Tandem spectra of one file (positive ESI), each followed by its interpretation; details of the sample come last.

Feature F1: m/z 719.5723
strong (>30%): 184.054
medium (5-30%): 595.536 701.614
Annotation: Ion formula probably C39H80N2O7P+. This scan alone may not settle the call. Retention time: 1050 s.

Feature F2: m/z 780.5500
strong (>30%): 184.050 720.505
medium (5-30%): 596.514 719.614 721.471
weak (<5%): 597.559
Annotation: Ion formula probably C44H79NO8P+. Retention time: 1054 s.

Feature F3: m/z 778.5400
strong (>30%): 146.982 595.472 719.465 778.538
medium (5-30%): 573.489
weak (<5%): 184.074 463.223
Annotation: Ion formula probably C42H78NNaO8P+. Likely class: Glycerophospholipids. Retention time: 1058 s.
Peak assignments: m/z 778.538 C42H78NNaO8P+ (precursor); m/z 719.465 C39H69NaO8P+ (loss of C3H9N); m/z 146.982 C2H5NaO4P+

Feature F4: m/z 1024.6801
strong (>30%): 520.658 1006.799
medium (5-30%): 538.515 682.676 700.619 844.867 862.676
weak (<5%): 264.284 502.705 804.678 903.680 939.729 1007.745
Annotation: Ion formula probably C52H98NO18+. Some main peaks are unassigned, so the spectrum may be mixed. Retention time: 1065 s.

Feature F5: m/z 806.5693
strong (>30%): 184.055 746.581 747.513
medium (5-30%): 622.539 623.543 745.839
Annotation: Ion formula probably C46H81NO8P+. Retention time: 1067 s.

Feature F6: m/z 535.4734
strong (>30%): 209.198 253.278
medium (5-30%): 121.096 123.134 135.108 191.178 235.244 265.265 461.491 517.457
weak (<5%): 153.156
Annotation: The ion is C34H63O4+. This scan alone may not settle the call. Retention time: 1081 s.

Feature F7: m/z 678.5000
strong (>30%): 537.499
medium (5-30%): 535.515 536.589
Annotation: Likely inorganic or metal-containing ion. This scan alone may not settle the call. Retention time: 1082 s.

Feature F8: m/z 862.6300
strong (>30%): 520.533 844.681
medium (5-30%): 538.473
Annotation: The ion is C46H88NO13+. This scan alone may not settle the call. Some main peaks are unassigned, so the spectrum may be mixed. Retention time: 1098 s.

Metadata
Mass spectrometer: LTQ Velos ETD
Method: LC-MS/MS lipidomics positive mode
Run type: pooled QC
Study: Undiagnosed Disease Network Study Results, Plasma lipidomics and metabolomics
